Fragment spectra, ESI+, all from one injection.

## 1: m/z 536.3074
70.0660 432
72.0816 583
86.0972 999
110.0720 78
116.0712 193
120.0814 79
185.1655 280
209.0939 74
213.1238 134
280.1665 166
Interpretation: Best ion formula, uncertain: C26H42N5O7+. This spectrum alone may not be enough to confirm it. (p = 0.58). It comes off at 8.6 min.
Possible structures for C26H41N5O7 [M+H]+ (probability): CCC(C)C(N)C(=O)NC(CCC(=O)O)C(=O)NC(CCCCN)C(=O)NC(Cc1ccccc1)C(=O)O (in silico): 0.11 | not listed: 0.89
Peaks: 70.0660 = C4H8N+ | 72.0816 = C4H10N+ | 86.0972 = C5H12N+ | 110.0720 = C5H8N3+ | 116.0712 = C5H10NO2+ | 120.0814 = C8H10N+ | 185.1655 = C10H21N2O+ | 209.0939 = C10H13N2O3+ | 213.1238 = C10H17N2O3+ | 280.1665 = C14H22N3O3+

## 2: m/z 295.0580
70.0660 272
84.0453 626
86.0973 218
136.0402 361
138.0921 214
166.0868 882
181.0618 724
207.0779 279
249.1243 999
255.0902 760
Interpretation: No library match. Formula: undetermined. Small ions: 86.0973 C5H12N+, 84.0453 C4H6NO+, 70.0660 C4H8N+. Often a marker: 86.0973 (leucine or isoleucine immonium), 84.0453 (glutamate or glutamine fragment), 70.0660 (proline immonium); isomers are possible. It comes off at 8.6 min.

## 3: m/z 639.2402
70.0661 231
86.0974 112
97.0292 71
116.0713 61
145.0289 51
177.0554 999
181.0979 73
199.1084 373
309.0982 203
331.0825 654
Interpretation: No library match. Tentative formulas, best first: C29H39N2O14+ (score 0.18, explains 93%). Small ions: 116.0713 C5H10NO2+, 97.0292 C5H5O2+, 86.0974 C5H12N+, 70.0661 C4H8N+. Often a marker: 70.0661 (proline immonium); isomers are possible. It comes off at 8.6 min.

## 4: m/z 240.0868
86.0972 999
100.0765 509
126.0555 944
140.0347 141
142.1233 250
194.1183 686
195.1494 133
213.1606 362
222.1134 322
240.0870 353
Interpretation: Best ion formula, uncertain: C11H14NO5+. It comes off at 8.6 min.

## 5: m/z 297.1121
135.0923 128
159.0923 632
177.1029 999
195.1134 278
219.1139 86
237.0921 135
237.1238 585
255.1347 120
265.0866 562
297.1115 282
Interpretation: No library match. Formula: undetermined. Mass differences fit CH4O to 265.0866, C2H4O2 to 237.0921. Small ions: 159.0923 C10H11N2+, 135.0923 C8H11N2+. Often a marker: 159.0923 (tryptophan immonium); isomers are possible. It comes off at 8.6 min.

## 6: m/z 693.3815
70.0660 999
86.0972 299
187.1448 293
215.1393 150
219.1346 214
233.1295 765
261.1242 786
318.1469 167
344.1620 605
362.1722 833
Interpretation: C33H53N6O10+; most likely C33H52N6O10 as [M+H]+. No structure assigned. Class: Polypeptides. (p = 0.89). It comes off at 8.6 min.
Peaks: 70.0660 = C4H8N+ | 86.0972 = C5H12N+ | 187.1448 = C9H19N2O2+ | 215.1393 = C10H19N2O3+ | 219.1346 = C9H19N2O4+ | 233.1295 = C13H17N2O2+ | 261.1242 = C14H17N2O3+ | 318.1469 = C16H20N3O4+ | 344.1620 = C18H22N3O4+ | 362.1722 = C18H24N3O5+

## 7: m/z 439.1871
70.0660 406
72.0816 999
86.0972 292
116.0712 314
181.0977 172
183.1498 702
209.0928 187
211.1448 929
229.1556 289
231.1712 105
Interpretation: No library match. Tentative formulas, best first: C24H27N2O6+ (score 0.23, explains 94%). Small ions: 116.0712 C5H10NO2+, 86.0972 C5H12N+, 72.0816 C4H10N+, 70.0660 C4H8N+. Often a marker: 86.0972 (leucine or isoleucine immonium), 70.0660 (proline immonium); isomers are possible. It comes off at 8.6 min.

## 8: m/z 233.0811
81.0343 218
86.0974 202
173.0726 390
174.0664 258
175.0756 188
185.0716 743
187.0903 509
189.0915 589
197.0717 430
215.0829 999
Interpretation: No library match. Formula: undetermined. Mass differences fit CO2 to 189.0915. Small ions: 174.0664 C9H8N3O+, 86.0974 C5H12N+, 81.0343 C5H5O+. Often a marker: 86.0974 (leucine or isoleucine immonium); isomers are possible. It comes off at 8.6 min.

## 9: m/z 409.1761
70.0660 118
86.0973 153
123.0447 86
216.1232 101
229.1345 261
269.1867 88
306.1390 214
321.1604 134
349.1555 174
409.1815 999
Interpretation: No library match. Formula: undetermined. Mass differences fit C2H4O2 to 349.1555. Small ions: 123.0447 C7H7O2+, 86.0973 C5H12N+, 70.0660 C4H8N+. Often a marker: 86.0973 (leucine or isoleucine immonium), 70.0660 (proline immonium); isomers are possible. It comes off at 8.7 min.

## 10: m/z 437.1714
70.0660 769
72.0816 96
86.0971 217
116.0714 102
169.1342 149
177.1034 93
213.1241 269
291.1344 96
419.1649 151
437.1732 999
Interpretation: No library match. Formula: undetermined. Small ions: 169.1342 C9H17N2O+, 116.0714 C5H10NO2+, 86.0971 C5H12N+, 72.0816 C4H10N+, 70.0660 C4H8N+. Often a marker: 86.0971 (leucine or isoleucine immonium), 70.0660 (proline immonium); isomers are possible. It comes off at 8.7 min.

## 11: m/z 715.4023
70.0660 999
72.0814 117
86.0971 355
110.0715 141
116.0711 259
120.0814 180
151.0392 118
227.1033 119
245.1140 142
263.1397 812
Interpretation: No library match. Formula: undetermined. Small ions: 120.0814 C8H10N+, 116.0711 C5H10NO2+, 110.0715 C5H8N3+, 86.0971 C5H12N+, 72.0814 C4H10N+, 70.0660 C4H8N+. Often a marker: 120.0814 (phenylalanine immonium), 86.0971 (leucine or isoleucine immonium), 70.0660 (proline immonium); isomers are possible. It comes off at 8.7 min.

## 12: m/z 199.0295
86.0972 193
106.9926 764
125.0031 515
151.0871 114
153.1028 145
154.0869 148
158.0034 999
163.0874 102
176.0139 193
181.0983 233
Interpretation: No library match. Formula: undetermined. It comes off at 8.7 min.

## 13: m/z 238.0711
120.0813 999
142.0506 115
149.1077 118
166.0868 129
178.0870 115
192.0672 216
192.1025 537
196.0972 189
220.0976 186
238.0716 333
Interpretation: C11H12NO5+; most likely C11H11NO5 as [M+H]+. No structure assigned. (p = 0.86). It comes off at 8.7 min.
Possible structures for C11H11NO5 [M+H]+ (probability): N-(carboxycarbonyl)-phenylalanine, O=C(O)C(=O)NC(Cc1ccccc1)C(=O)O: 0.14 | not listed: 0.86
Peaks: 120.0813 = C8H10N+ | 142.0506 = C6H8NO3+ (C5H4O2 lost) | 166.0868 = C9H12NO2+ (C2O3 lost) | 192.0672 = C10H10NO3+ (CH2O2 lost) | 238.0716 = C11H12NO5+ precursor

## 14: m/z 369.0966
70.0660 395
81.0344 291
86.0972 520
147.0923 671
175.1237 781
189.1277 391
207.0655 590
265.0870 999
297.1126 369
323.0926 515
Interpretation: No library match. Tentative formulas, best first: C12H21N2O9S+ (score 0.29, explains 79%). Mass differences fit CH2O2 to 323.0926. Small ions: 147.0923 C9H11N2+, 86.0972 C5H12N+, 81.0344 C5H5O+, 70.0660 C4H8N+. Often a marker: 86.0972 (leucine or isoleucine immonium), 70.0660 (proline immonium); isomers are possible. It comes off at 8.7 min.

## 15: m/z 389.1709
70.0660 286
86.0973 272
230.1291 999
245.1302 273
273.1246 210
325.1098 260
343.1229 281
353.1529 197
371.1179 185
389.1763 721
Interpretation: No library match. Formula: undetermined. Small ions: 86.0973 C5H12N+, 70.0660 C4H8N+. Often a marker: 86.0973 (leucine or isoleucine immonium), 70.0660 (proline immonium); isomers are possible. It comes off at 8.7 min.

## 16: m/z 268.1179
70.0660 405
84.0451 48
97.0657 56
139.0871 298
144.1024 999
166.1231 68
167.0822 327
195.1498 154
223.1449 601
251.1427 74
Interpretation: Best ion formula, uncertain: C13H18NO5+. (p = 0.56). It comes off at 8.7 min.
Peaks: 70.0660 = C4H8N+ | 84.0451 = C4H6NO+ | 97.0657 = C6H9O+ | 144.1024 = C7H14NO2+ | 166.1231 = C10H16NO+

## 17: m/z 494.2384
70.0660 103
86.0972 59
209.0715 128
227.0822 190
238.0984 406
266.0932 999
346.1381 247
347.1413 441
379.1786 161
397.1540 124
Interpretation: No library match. Formula: undetermined. Small ions: 86.0972 C5H12N+, 70.0660 C4H8N+. It comes off at 8.7 min.

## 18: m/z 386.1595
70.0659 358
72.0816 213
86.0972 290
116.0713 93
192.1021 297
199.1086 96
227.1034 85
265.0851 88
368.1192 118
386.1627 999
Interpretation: Best ion formula, uncertain: C21H24NO6+. (p = 0.54). It comes off at 8.7 min.
Peaks: 70.0659 = C4H8N+ | 72.0816 = C4H10N+ | 86.0972 = C5H12N+ | 116.0713 = C5H10NO2+ | 192.1021 = C11H14NO2+ | 386.1627 = C21H24NO6+ precursor

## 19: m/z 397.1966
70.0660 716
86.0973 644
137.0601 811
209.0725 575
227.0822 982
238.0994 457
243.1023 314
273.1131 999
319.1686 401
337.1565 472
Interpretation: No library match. Tentative formulas, best first: C19H29N2O7+ (score 0.17, explains 70%). Small ions: 86.0973 C5H12N+, 70.0660 C4H8N+. Often a marker: 86.0973 (leucine or isoleucine immonium), 70.0660 (proline immonium); isomers are possible. It comes off at 8.7 min.

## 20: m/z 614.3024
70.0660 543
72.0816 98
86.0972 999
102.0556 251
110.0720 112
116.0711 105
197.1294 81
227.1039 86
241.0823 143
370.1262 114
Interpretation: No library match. Formula: undetermined. Small ions: 116.0711 C5H10NO2+, 110.0720 C5H8N3+, 102.0556 C4H8NO2+, 86.0972 C5H12N+, 72.0816 C4H10N+, 70.0660 C4H8N+. Often a marker: 86.0972 (leucine or isoleucine immonium), 70.0660 (proline immonium); isomers are possible. It comes off at 8.7 min.

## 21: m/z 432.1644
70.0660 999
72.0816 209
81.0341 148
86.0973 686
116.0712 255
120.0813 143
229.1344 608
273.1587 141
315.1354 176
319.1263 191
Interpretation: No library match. Formula: undetermined. Small ions: 120.0813 C8H10N+, 116.0712 C5H10NO2+, 86.0973 C5H12N+, 81.0341 C5H5O+, 72.0816 C4H10N+, 70.0660 C4H8N+. Often a marker: 86.0973 (leucine or isoleucine immonium), 70.0660 (proline immonium); isomers are possible. It comes off at 8.7 min.

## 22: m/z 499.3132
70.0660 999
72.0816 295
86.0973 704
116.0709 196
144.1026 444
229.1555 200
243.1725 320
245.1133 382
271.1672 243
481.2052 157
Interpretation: Best ion formula, uncertain: C24H43N4O7+. (p = 0.80). It comes off at 8.7 min.
Peaks: 70.0660 = C4H8N+ | 72.0816 = C4H10N+ | 86.0973 = C5H12N+ | 116.0709 = C5H10NO2+ | 144.1026 = C7H14NO2+ | 229.1555 = C11H21N2O3+ | 271.1672 = C13H23N2O4+

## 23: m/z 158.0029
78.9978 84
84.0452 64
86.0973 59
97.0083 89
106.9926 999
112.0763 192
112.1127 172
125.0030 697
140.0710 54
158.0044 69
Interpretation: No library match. Formula: undetermined. It comes off at 8.7 min.

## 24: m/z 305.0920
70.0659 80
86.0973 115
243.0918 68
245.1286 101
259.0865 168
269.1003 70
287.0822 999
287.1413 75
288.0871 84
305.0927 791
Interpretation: C18H13N2O3+; most likely C18H12N2O3 as [M+H]+. No structure assigned. (p = 0.74). It comes off at 8.7 min.
Peaks: 243.0918 = C17H11N2+ (CH2O3 lost) | 287.0822 = C18H11N2O2+ (H2O lost) | 305.0927 = C18H13N2O3+ precursor

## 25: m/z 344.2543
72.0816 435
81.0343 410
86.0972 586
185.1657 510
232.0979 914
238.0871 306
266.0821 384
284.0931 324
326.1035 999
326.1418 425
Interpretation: C17H34N3O4+; most likely C17H33N3O4 as [M+H]+. No structure assigned. It comes off at 8.7 min.

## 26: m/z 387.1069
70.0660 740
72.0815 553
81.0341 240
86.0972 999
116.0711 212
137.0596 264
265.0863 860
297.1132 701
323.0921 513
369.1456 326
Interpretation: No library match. Formula: undetermined. Mass differences fit CH2O2 + H2O to 323.0921. Small ions: 116.0711 C5H10NO2+, 86.0972 C5H12N+, 81.0341 C5H5O+, 72.0815 C4H10N+, 70.0660 C4H8N+. Often a marker: 86.0972 (leucine or isoleucine immonium), 70.0660 (proline immonium); isomers are possible. It comes off at 8.7 min.

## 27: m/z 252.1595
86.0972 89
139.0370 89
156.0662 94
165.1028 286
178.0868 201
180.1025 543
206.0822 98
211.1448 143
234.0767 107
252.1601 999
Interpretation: C14H22NO3+; most likely C14H21NO3 as [M+H]+. No structure assigned. (p = 0.76). It comes off at 8.7 min.
Peaks: 86.0972 = C5H12N+ | 156.0662 = C7H10NO3+ (C7H12 lost) | 178.0868 = C10H12NO2+ (C4H10O lost) | 180.1025 = C10H14NO2+ (C4H8O lost) | 252.1601 = C14H22NO3+ precursor

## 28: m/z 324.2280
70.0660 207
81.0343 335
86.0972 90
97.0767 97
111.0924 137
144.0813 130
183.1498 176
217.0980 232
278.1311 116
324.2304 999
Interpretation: Best ion formula, uncertain: C17H30N3O3+. This ion alone may not settle the call. (p = 0.74). It comes off at 8.7 min.
Peaks: 70.0660 = C4H8N+ | 81.0343 = C5H5O+ | 86.0972 = C5H12N+ | 97.0767 = C5H9N2+ | 111.0924 = C6H11N2+ | 144.0813 = C10H10N+ | 183.1498 = C10H19N2O+ | 324.2304 = C17H30N3O3+ precursor

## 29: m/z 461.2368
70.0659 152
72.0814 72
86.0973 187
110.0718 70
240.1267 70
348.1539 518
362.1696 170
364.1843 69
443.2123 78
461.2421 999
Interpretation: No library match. Formula: undetermined. Small ions: 110.0718 C5H8N3+, 86.0973 C5H12N+, 72.0814 C4H10N+, 70.0659 C4H8N+. Often a marker: 86.0973 (leucine or isoleucine immonium), 70.0659 (proline immonium); isomers are possible. It comes off at 8.7 min.

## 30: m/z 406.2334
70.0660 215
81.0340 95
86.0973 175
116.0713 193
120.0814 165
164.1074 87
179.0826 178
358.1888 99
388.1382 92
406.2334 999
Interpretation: C21H32N3O5+; most likely C21H31N3O5 as [M+H]+. No structure assigned. (p = 0.87). It comes off at 8.7 min.
Peaks: 70.0660 = C4H8N+ | 81.0340 = C5H5O+ | 86.0973 = C5H12N+ | 116.0713 = C5H10NO2+ | 120.0814 = C8H10N+ | 164.1074 = C10H14NO+ | 179.0826 = C9H11N2O2+ | 406.2334 = C21H32N3O5+ precursor

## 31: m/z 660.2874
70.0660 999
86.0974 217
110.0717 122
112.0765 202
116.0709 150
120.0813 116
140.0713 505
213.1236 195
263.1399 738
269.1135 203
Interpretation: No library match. Formula: undetermined. Small ions: 140.0713 C7H10NO2+, 120.0813 C8H10N+, 116.0709 C5H10NO2+, 112.0765 C6H10NO+, 110.0717 C5H8N3+, 86.0974 C5H12N+, 70.0660 C4H8N+. Often a marker: 86.0974 (leucine or isoleucine immonium), 70.0660 (proline immonium); isomers are possible. It comes off at 8.7 min.

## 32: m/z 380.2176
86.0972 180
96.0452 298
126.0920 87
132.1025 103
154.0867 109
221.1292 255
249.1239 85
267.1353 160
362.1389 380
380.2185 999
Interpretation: Best ion formula, uncertain: C19H30N3O5+. (p = 0.56). It comes off at 8.7 min.
Peaks: 86.0972 = C5H12N+ | 96.0452 = C5H6NO+ | 126.0920 = C7H12NO+ | 132.1025 = C6H14NO2+ | 154.0867 = C8H12NO2+ | 221.1292 = C12H17N2O2+ | 249.1239 = C13H17N2O3+ | 267.1353 = C13H19N2O4+ | 380.2185 = C19H30N3O5+ precursor

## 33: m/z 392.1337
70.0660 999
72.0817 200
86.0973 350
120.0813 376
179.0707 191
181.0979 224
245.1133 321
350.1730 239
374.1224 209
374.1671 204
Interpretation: Best ion formula, uncertain: C19H22NO8+. (p = 0.80). It comes off at 8.7 min.
Peaks: 70.0660 = C4H8N+ | 72.0817 = C4H10N+ | 86.0973 = C5H12N+ | 120.0813 = C8H10N+ | 179.0707 = C10H11O3+

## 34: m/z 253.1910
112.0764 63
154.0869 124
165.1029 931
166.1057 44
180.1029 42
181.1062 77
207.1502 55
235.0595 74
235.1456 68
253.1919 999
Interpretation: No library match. Tentative formulas, best first: C14H25N2O2+ (score 0.28, explains 65%). Small ions: 165.1029 C9H13N2O+, 154.0869 C8H12NO2+, 112.0764 C6H10NO+. It comes off at 8.7 min.

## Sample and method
Source given for the study: cereal vinegar sediment (food)
Acquired on: Q Exactive HF-X
This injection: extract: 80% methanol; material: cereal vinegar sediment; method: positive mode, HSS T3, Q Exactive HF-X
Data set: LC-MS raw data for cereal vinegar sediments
